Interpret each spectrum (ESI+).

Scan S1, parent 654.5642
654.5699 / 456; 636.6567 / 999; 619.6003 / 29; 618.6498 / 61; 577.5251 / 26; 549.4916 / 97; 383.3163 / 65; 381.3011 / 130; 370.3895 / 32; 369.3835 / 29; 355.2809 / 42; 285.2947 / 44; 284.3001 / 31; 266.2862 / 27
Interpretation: Best ion formula, uncertain: C39H76NO6+. A better scan would help confirm this. tR 8.4 min.

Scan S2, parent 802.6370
784.6610 / 999; 640.6249 / 161 <C40H82NO4+>; 622.6070 / 327; 621.6038 / 89; 620.6024 / 46; 605.5529 / 131; 604.5994 / 249 <C40H78NO2+>; 603.5914 / 80; 592.5955 / 41; 341.3065 / 47 <C21H41O3+>; 339.2897 / 49 <C21H39O3+>; 265.2721 / 71; 264.2702 / 78 <C18H34N+>; 184.0734 / 144 <C5H15NO4P+>
Interpretation: Best ion formula, uncertain: C45H89NO8P+. A better scan would help confirm this. Confidence 0.79. tR 7.7 min.

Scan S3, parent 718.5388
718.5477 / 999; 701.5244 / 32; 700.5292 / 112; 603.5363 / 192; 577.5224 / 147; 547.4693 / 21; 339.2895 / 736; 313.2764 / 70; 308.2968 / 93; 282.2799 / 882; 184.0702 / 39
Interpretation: Mass differences fit H2O to 700.5292. Candidate ion formulas, none certain: C46H72NO5+ (77% of fragment height). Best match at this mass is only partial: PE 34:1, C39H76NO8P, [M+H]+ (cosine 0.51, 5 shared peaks). tR 8.6 min.

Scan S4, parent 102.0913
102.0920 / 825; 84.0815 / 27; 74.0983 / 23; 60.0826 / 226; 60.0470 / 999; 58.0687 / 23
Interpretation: Best ion formula, uncertain: C5H12NO+. tR 7.6 min.

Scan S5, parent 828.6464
811.6781 / 42; 810.6749 / 999; 809.6679 / 29; 768.5267 / 274; 666.6448 / 686; 649.6329 / 34; 648.6264 / 495 <C42H82NO3+>; 647.6139 / 86; 630.6111 / 223; 629.6135 / 73; 618.6121 / 35; 265.2725 / 44; 264.2684 / 66 <C18H34N+>; 184.0731 / 77 <C5H15NO4P+>
Interpretation: Best ion formula, uncertain: C47H91NO8P+. A better scan would help confirm this. Confidence 0.64. tR 7.7 min.

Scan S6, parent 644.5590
627.5408 / 388; 626.5694 / 62; 609.5215 / 137 <C41H69O3+>; 580.5882 / 54; 387.2952 / 176; 362.2895 / 28; 361.2736 / 999 <C23H37O3+>; 311.2394 / 56; 293.2272 / 54 <C22H29+>; 269.2251 / 59 <C20H29+>; 266.2849 / 111 <C18H36N+>; 215.1780 / 27; 171.1146 / 31; 161.1322 / 40
Interpretation: Best ion formula, uncertain: C41H74NO4+. tR 8.0 min.

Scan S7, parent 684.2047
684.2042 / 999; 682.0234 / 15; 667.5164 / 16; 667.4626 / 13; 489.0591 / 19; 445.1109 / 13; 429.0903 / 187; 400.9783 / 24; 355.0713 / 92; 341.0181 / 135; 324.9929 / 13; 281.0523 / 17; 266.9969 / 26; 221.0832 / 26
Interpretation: Likely siloxane background ion. Confidence 0.95. tR 8.1 min.

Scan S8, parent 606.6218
606.6178 / 999 <C40H80NO2+ (precursor)>; 604.6825 / 14; 589.5839 / 9; 588.6543 / 6; 588.6081 / 204 <C40H78NO+>; 362.2014 / 6; 340.3588 / 70 <C22H46NO+>; 284.3087 / 12; 284.2904 / 18; 280.1085 / 10; 279.1088 / 12; 272.2084 / 6; 266.2823 / 174; 223.0517 / 6
Interpretation: Tentatively the lipid Cer 40:0;O2 (C40H81NO3, [M+H-H2O]+). Another ion of the same compound would help confirm this. Confidence 0.51. tR 8.6 min.

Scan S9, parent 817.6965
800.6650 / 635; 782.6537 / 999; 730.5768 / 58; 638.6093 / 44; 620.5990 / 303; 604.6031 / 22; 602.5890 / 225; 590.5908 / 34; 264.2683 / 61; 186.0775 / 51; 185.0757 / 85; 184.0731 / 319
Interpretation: Mass differences fit NH3 to 800.6650, H2O + NH3 to 782.6537. No confident formula. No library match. tR 7.7 min.

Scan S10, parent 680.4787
680.4817 / 138 <C42H67NO4P+ (precursor)>; 663.4556 / 999 <C42H64O4P+>; 607.3926 / 304 <C38H56O4P+>; 551.3332 / 203; 495.2711 / 195; 439.2064 / 39
Interpretation: [M+NH4]+ of C42H63O4P; best candidate, uncertain: Tris(2,4-di-tert-butylphenyl)phosphate, CC(C)(C)c1ccc(OP(=O)(Oc2ccc(C(C)(C)C)cc2C(C)(C)C)Oc2ccc(C(C)(C)C)cc2C(C)(C)C)c(C(C)(C)C)c1. Likely class: Organic phosphoric acids and derivatives. Confidence 0.61. tR 8.0 min.
Candidates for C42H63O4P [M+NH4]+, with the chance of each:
Tris(2,4-di-tert-butylphenyl)phosphate, CC(C)(C)c1ccc(OP(=O)(Oc2ccc(C(C)(C)C)cc2C(C)(C)C)Oc2ccc(C(C)(C)C)cc2C(C)(C)C)c(C(C)(C)C)c1, p=61%
tris(3,5-ditert-butylphenyl) phosphate, CC(C)(C)c1cc(OP(=O)(Oc2cc(C(C)(C)C)cc(C(C)(C)C)c2)Oc2cc(C(C)(C)C)cc(C(C)(C)C)c2)cc(C(C)(C)C)c1, p=4%
none of these, p=35%

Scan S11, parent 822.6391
822.6404 / 999 <C48H89NO7P+ (precursor)>; 764.6084 / 481 <C46H85O6P+•>; 763.6333 / 18; 763.6080 / 64; 681.5751 / 33; 185.0762 / 14; 184.0737 / 152 <C5H15NO4P+>
Interpretation: Likely the lipid PC O-40:5 (C48H88NO7P, [M+H]+). Confidence 0.76. tR 7.2 min.

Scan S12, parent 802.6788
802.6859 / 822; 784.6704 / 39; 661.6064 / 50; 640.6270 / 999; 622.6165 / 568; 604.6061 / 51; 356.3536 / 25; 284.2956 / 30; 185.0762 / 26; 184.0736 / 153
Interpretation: Mass differences fit C6H10O5 to 640.6270, C6H12O6 to 622.6165. No confident formula. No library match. tR 7.9 min.

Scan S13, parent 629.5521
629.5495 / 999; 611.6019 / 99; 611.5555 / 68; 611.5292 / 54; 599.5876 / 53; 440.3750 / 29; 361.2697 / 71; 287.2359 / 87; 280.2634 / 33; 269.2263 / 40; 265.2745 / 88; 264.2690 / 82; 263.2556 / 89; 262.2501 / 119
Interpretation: Best ion formula, uncertain: C41H73O4+. A better scan would help confirm this. tR 8.1 min.

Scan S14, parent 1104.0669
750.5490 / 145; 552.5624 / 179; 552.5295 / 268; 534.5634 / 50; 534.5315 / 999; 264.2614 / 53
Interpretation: Best ion formula, uncertain: C70H139N2O6+. A better scan would help confirm this. Some main peaks are unassigned, so the spectrum may be mixed. tR 7.2 min.

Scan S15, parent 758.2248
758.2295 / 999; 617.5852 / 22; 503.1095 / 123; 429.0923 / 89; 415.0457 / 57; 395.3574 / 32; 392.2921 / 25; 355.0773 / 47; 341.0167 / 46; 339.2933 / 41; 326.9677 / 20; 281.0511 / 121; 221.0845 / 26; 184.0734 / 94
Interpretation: Likely siloxane background ion. Confidence 0.95. tR 8.6 min.

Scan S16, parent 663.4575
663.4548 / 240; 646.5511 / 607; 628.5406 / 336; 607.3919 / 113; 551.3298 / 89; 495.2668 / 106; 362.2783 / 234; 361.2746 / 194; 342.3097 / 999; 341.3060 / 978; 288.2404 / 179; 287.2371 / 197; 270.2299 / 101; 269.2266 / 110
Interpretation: Best ion formula, uncertain: C42H64O4P+. tR 8.0 min.

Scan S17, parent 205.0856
188.1154 / 23; 163.9715 / 70; 163.9614 / 32; 149.0230 / 999 <C8H5O3+>; 121.0306 / 115; 93.0330 / 40 <C6H5O+>; 84.9970 / 31
Interpretation: [M+H-H2O]+ of C12H14O4; probably Monobutyl phthalate, CCCCOC(=O)c1ccccc1C(=O)O or a near isomer. Likely class: Benzene and substituted derivatives. Confidence 0.82. tR 8.0 min.
Candidates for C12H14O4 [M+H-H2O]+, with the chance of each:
Monobutyl phthalate, CCCCOC(=O)c1ccccc1C(=O)O, p=39%
none of these, p=61%

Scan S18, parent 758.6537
758.6519 / 631 <C44H88NO8+ (precursor)>; 740.6357 / 35; 596.5994 / 999 <C38H78NO3+>; 578.5889 / 612 <C38H76NO2+>; 560.5718 / 25; 312.3260 / 25; 284.2950 / 51 <C18H38NO+>; 184.0715 / 44
Interpretation: Likely the lipid HexCer 38:0;O2 (C44H87NO8, [M+H]+). Confidence 0.85. tR 7.6 min.

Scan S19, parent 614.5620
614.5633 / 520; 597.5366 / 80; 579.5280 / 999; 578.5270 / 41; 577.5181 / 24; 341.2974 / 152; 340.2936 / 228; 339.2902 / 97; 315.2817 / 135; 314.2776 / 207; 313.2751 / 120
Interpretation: Best ion formula, uncertain: C37H74NO5+. The selected precursor is its M+2 isotope peak. tR 8.0 min.

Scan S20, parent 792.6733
792.6750 / 999 <C48H90NO7+ (precursor)>; 790.1434 / 13; 630.6223 / 76 <C42H80NO2+>; 614.6272 / 43 <C42H80NO+>; 612.6111 / 149 <C42H78NO+>; 600.6110 / 21 <C41H78NO+>; 444.3342 / 7; 366.3755 / 5; 282.2800 / 22 <C18H36NO+>; 264.2689 / 167 <C18H34N+>; 252.2689 / 19 <C17H34N+>; 184.0728 / 13
Interpretation: Likely the lipid HexCer 42:2;O2 (C48H91NO8, [M+H-H2O]+). Confidence 0.78. tR 7.8 min.

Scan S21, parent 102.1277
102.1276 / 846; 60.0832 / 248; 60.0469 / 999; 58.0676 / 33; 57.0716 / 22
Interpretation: Best ion formula, uncertain: C6H16N+. tR 8.1 min.

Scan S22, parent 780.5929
780.5922 / 999 <C45H83NO7P+ (precursor)>; 762.5833 / 47 <C45H81NO6P+>; 639.5737 / 317 <C43H75O3+>; 512.3151 / 82 <C27H47NO6P+>; 466.3326 / 21; 392.2933 / 481; 389.3059 / 856 <C25H41O3+>; 307.3001 / 37 <C21H39O+>; 294.3159 / 35 <C20H40N+>
Interpretation: Tentatively the lipid PE O-40:5 (C45H82NO7P, [M+H]+). Confidence 0.52. tR 7.6 min.

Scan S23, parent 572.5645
572.5580 / 243 <C35H74NO4+ (precursor)>; 555.5731 / 76; 555.5370 / 388 <C35H71O4+>; 555.4976 / 53; 537.5275 / 999 <C35H69O3+>; 313.2750 / 735 <C19H37O3+>; 299.2652 / 28; 285.2426 / 43 <C17H33O3+>
Interpretation: Best ion formula, uncertain: C35H74NO4+. tR 7.5 min.

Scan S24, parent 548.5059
548.5032 / 854 <C35H66NO3+ (precursor)>; 531.4793 / 142 <C35H63O3+>; 475.4178 / 999 <C31H55O3+>; 419.3525 / 856 <C27H47O3+>; 219.1718 / 25; 205.1209 / 32; 167.0694 / 192 <C9H11O3+>; 163.1112 / 53 <C11H15O+>; 149.0595 / 331 <C9H9O2+>; 107.0490 / 157 <C7H7O+>
Interpretation: [M+NH4]+ of C35H62O3; probably Irganox 1076, CCCCCCCCCCCCCCCCCCOC(=O)CCc1cc(C(C)(C)C)c(O)c(C(C)(C)C)c1 or a near isomer. Likely class: Fatty Acyls. Confidence 0.77. tR 8.1 min.
Candidates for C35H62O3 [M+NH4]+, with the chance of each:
Irganox 1076, CCCCCCCCCCCCCCCCCCOC(=O)CCc1cc(C(C)(C)C)c(O)c(C(C)(C)C)c1, p=77%
octadecyl 3-(2,3-ditert-butyl-4-hydroxyphenyl)propanoate, CCCCCCCCCCCCCCCCCCOC(=O)CCc1ccc(O)c(C(C)(C)C)c1C(C)(C)C, p=3%
none of these, p=20%

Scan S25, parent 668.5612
651.5438 / 80; 651.5273 / 43; 650.6348 / 568; 633.6085 / 22; 632.6256 / 45; 387.3054 / 37; 385.2739 / 999 <C25H37O3+>; 293.3094 / 31; 285.3128 / 23; 282.2693 / 22; 266.2810 / 65; 145.0985 / 22
Interpretation: Best ion formula, uncertain: C43H74NO4+. tR 8.0 min.

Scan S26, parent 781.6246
781.6178 / 999 <C43H87N2NaO6P+ (precursor)>; 763.5765 / 7; 722.5471 / 212 <C40H78NNaO6P+>; 640.5665 / 27; 601.5747 / 8; 598.5548 / 100; 393.2867 / 7; 392.3134 / 15; 392.2857 / 11; 391.3105 / 44; 390.3061 / 32; 389.3053 / 14
Interpretation: Likely formula C43H87N2O6P ([M+Na]+, ion C43H87N2NaO6P+). A better scan would help confirm this. Confidence 0.79. tR 7.1 min.

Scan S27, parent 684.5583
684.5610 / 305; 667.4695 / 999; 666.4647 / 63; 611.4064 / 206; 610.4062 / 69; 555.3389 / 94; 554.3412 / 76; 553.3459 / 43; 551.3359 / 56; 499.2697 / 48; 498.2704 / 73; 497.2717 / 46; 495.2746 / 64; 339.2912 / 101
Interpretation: Best ion formula, uncertain: C43H74NO5+. Some main peaks are unassigned, so the spectrum may be mixed. tR 7.6 min.

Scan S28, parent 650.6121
650.6080 / 335 <C41H80NO4+ (precursor)>; 632.6018 / 999 <C41H78NO3+>; 614.6229 / 33; 614.5861 / 260 <C41H76NO2+>; 602.5741 / 96; 573.4869 / 42; 407.3053 / 22; 379.2905 / 32; 379.2777 / 24; 353.2737 / 91; 280.2679 / 26; 264.2740 / 29; 262.2522 / 277 <C18H32N+>; 250.2527 / 73 <C17H32N+>
Interpretation: Tentatively the lipid Cer 41:2;O3 (C41H79NO4, [M+H]+). A better scan would help confirm this. Confidence 0.54. tR 7.6 min.

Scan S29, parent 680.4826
680.4822 / 121 <C42H67NO4P+ (precursor)>; 663.4560 / 999 <C42H64O4P+>; 661.3420 / 20; 607.3931 / 452 <C38H56O4P+>; 551.3305 / 282 <C34H48O4P+>; 495.2677 / 198 <C30H40O4P+>; 439.2057 / 85 <C26H32O4P+>; 383.1428 / 34
Interpretation: [M+NH4]+ of C42H63O4P; best candidate, uncertain: Tris(2,4-di-tert-butylphenyl)phosphate, CC(C)(C)c1ccc(OP(=O)(Oc2ccc(C(C)(C)C)cc2C(C)(C)C)Oc2ccc(C(C)(C)C)cc2C(C)(C)C)c(C(C)(C)C)c1. Likely class: Organic phosphoric acids and derivatives. Confidence 0.61. tR 7.6 min.
Candidates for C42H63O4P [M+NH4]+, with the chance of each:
Tris(2,4-di-tert-butylphenyl)phosphate, CC(C)(C)c1ccc(OP(=O)(Oc2ccc(C(C)(C)C)cc2C(C)(C)C)Oc2ccc(C(C)(C)C)cc2C(C)(C)C)c(C(C)(C)C)c1, p=61%
tris(3,5-ditert-butylphenyl) phosphate, CC(C)(C)c1cc(OP(=O)(Oc2cc(C(C)(C)C)cc(C(C)(C)C)c2)Oc2cc(C(C)(C)C)cc(C(C)(C)C)c2)cc(C(C)(C)C)c1, p=4%
none of these, p=35%

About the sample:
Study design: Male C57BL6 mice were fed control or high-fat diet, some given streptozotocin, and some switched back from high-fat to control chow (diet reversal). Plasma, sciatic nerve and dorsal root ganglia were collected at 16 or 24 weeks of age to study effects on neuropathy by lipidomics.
Run type: pooled QC
Title: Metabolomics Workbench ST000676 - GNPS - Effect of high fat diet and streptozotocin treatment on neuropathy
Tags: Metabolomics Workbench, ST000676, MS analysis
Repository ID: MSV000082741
